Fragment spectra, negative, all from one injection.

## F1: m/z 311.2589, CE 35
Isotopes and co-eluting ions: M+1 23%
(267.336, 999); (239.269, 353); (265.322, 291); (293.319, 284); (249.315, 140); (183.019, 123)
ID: Ion formula probably C19H35O3-. Much of the strong signal is not assigned to this ion. Eluted at 6096 s.

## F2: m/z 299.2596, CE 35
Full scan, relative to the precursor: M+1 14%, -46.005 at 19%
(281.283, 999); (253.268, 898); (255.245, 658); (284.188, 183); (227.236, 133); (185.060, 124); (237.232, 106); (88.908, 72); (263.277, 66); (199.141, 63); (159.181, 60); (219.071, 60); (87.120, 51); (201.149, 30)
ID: Ion formula probably C18H35O3-. Much of the strong signal is not assigned to this ion. Eluted at 6096 s.

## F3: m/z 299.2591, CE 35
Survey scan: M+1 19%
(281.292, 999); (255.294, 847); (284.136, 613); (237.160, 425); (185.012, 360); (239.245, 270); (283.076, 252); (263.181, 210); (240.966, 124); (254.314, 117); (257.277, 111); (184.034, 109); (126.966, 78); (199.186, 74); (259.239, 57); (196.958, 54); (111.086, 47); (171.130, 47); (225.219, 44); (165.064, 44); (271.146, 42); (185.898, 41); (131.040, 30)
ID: Ion formula probably C18H35O3-. Much of the strong signal is not assigned to this ion. Eluted at 6159 s.

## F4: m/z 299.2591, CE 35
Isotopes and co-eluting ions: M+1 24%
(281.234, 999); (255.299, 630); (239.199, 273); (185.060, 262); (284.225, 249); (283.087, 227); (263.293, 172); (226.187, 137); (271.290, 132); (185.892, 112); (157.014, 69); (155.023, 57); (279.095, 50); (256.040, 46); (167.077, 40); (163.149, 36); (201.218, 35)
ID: Ion formula probably C18H35O3-. Much of the strong signal is not assigned to this ion. Eluted at 6163 s.

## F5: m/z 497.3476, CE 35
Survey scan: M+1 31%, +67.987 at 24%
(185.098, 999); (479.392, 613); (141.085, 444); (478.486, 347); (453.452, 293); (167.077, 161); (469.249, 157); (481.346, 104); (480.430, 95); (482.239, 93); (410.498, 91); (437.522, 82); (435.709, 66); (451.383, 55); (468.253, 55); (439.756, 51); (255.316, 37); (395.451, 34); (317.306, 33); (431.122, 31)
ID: Ion formula probably C28H49O7-. Much of the strong signal is not assigned to this ion. Eluted at 6172 s.

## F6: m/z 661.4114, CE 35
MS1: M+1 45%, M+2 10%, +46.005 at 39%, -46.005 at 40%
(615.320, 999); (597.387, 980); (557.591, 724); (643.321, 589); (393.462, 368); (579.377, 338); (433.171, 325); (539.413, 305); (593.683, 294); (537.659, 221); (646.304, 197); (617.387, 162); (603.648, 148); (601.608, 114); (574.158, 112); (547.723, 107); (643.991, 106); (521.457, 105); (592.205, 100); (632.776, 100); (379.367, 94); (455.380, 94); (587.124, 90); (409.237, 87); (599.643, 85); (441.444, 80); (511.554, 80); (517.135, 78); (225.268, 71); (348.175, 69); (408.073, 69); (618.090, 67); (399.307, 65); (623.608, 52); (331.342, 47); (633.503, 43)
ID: Ion formula probably C41H57O7-. Much of the strong signal is not assigned to this ion. Eluted at 6226 s.

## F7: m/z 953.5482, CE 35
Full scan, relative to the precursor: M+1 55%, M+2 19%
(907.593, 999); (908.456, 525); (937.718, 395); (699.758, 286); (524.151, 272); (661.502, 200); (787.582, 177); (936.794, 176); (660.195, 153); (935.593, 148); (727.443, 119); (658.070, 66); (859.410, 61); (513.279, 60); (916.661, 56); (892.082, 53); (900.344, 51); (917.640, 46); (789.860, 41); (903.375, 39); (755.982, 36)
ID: Ion formula probably C50H81O17-. Much of the strong signal is not assigned to this ion. Eluted at 6279 s.

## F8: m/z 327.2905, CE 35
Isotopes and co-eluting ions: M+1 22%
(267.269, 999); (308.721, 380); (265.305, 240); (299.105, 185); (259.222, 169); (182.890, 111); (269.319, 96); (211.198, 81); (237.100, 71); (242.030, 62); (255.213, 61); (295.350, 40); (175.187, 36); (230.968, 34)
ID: Composition C20H39O3-; not identified further. Much of the strong signal is not assigned to this ion. Eluted at 6279 s.

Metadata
Listed for the study as a whole: Petroselinum crispum, blank sample
Instrument: LTQ-FT (Thermo Fisher Scientific)
Sample metadata: organism: Petroselinum crispum; treatment: cultivation shelf grown; tissue: shoot; cultivar: Paramount
Dataset: LC-MS analysis of parsley
